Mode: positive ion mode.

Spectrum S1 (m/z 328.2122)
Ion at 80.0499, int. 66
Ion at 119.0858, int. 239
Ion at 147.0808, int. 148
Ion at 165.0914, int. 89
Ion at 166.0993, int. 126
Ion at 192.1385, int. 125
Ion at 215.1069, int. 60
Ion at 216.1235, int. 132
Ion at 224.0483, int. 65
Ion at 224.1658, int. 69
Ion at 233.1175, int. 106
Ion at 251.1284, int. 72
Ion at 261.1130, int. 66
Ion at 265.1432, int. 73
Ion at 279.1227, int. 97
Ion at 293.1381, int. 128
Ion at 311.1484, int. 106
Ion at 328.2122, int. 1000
By mass alone: 165.0914 C10H13O2+, 119.0858 C9H11+, 80.0499 C5H6N+. No confident formula. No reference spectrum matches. Observed at 414 s.

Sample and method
Source given for the study: environmental samples
MS platform: Q Exactive
Sample: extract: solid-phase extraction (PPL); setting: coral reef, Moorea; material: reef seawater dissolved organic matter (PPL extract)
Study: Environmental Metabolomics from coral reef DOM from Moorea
